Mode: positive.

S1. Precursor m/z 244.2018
70.0654	18	C4H8N+ loss of C8H18N2O2
84.0808	23	C5H10N+ loss of C7H16N2O2
100.0756	100	C5H10NO+ loss of C7H16N2O
101.0595	10	C5H9O2+ loss of C7H17N3
114.0913	22	C6H12NO+ loss of C6H14N2O
128.1069	16	C7H14NO+ loss of C5H12N2O
144.0478	14
146.0921	10	C5H12N3O2+ loss of C7H14
198.1109	11
244.2014	64	C12H26N3O2+ precursor
What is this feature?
Likely formula C12H25N3O2 ([M+H]+, ion C12H26N3O2+). RT 0.4 min.

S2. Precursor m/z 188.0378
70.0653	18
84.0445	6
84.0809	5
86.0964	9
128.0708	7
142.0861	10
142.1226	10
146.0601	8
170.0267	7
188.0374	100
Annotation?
Neutral losses: H2O to 170.0267. Fragments with one fitting formula: 128.0708 C6H10NO2+, 84.0809 C5H10N+, 84.0445 C4H6NO+, 70.0653 C4H8N+. RT 0.5 min.

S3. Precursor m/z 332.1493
70.0654	20	C4H8N+
84.0810	28	C5H10N+
86.0965	19	C5H12N+
116.0705	7	C5H10NO2+
130.0864	6	C6H12NO2+
151.0626	6	C8H9NO2+•
215.1382	5
232.0966	27	C13H14NO3+ loss of C5H8O2
287.1125	7
332.1494	100	C18H22NO5+ precursor
What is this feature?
Best ion formula, uncertain: C18H22NO5+. RT 0.6 min.

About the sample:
Species: Mus musculus
Acquired on: Q Exactive
Time: post stress
Sleep: ad libitum
Latitude and longitude as deposited: 42.06 N, 87.67 W
Strain: C57BL/6N
Method: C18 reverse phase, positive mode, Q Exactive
Treatment: BBS (control)
Material: stool
Extract: methanol-water (1:1)
Dataset: ONR Primary - Stool
